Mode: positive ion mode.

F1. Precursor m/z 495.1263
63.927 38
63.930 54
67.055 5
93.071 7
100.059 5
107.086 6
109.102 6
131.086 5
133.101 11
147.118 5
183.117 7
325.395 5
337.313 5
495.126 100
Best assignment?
Low-mass fragments fit 131.086 C10H11+, 109.102 C8H13+, 107.086 C8H11+, 93.071 C7H9+, 67.055 C5H7+. Retention 242 s.

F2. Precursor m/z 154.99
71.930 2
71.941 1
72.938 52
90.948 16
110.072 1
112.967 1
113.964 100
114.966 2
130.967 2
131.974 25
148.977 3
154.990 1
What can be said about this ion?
Reads as inorganic or metal-containing ion. Retention 247 s.

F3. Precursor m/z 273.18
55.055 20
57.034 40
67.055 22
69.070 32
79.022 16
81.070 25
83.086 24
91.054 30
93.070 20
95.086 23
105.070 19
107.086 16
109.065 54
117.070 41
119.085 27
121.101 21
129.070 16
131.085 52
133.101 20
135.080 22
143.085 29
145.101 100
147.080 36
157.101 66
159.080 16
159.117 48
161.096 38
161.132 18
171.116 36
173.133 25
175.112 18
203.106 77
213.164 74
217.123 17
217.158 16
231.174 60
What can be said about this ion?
Low-mass fragments fit 109.065 C7H9O+, 95.086 C7H11+, 93.070 C7H9+, 83.086 C6H11+, 81.070 C6H9+, 69.070 C5H9+, 67.055 C5H7+, 57.034 C3H5O+. Retention 245 s.

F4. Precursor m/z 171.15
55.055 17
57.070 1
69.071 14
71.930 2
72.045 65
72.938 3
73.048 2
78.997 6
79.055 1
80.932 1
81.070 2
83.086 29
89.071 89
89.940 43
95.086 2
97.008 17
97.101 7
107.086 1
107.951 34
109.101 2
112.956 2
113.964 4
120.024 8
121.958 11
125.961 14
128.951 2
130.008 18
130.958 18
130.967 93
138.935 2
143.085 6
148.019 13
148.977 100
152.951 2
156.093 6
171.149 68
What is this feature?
Low-mass fragments fit 97.101 C7H13+, 89.071 C3H9N2O+, 83.086 C6H11+, 72.045 C3H6NO+, 69.071 C5H9+, 55.055 C4H7+. Retention 247 s.

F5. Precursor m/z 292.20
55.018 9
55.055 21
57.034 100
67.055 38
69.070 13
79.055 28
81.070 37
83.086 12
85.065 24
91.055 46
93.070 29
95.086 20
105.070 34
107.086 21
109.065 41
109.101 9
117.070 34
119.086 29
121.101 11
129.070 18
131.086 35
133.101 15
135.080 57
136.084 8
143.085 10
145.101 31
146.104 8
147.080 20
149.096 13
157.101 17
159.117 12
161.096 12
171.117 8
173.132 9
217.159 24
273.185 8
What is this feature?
Best ion formula, uncertain: C18H27O3+. The selected precursor is its M+1 isotope peak. Retention 245 s.

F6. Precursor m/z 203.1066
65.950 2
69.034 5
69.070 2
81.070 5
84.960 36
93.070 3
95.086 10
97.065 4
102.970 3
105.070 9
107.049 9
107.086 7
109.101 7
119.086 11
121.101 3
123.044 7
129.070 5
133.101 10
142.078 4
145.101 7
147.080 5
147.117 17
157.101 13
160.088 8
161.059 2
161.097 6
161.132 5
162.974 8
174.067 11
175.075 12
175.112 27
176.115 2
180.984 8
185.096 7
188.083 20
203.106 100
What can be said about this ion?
Low-mass fragments fit 157.101 C12H13+, 145.101 C11H13+, 119.086 C9H11+, 109.101 C8H13+, 107.086 C8H11+, 107.049 C7H7O+, 105.070 C8H9+, 95.086 C7H11+. Retention 246 s.

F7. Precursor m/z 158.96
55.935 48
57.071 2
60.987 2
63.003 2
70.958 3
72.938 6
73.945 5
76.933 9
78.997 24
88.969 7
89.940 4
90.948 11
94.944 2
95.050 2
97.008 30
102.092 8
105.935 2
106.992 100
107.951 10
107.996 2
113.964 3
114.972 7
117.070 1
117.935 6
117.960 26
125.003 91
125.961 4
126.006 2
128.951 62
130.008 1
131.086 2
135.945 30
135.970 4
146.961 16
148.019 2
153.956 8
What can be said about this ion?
Likely calcium adduct ion: CaC4H2NO2Na+. Retention 246 s.

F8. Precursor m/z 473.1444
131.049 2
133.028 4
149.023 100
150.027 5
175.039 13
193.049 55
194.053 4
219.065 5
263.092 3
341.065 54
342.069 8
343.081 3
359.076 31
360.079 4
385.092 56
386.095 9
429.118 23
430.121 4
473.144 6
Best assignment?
No confident match or formula. Retention 243 s.

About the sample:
Species: Euphorbiaceae
Mass spectrometer: Q-Exactive Plus
Preparation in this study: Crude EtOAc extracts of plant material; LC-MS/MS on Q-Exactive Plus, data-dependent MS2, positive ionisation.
Extract: ethyl acetate
Setting: New Caledonia
Method: Q-Exactive Plus, ddMS2, positive mode
Material: plant crude extract
Study: New Caledonian Euphorbiaceae part2
Repository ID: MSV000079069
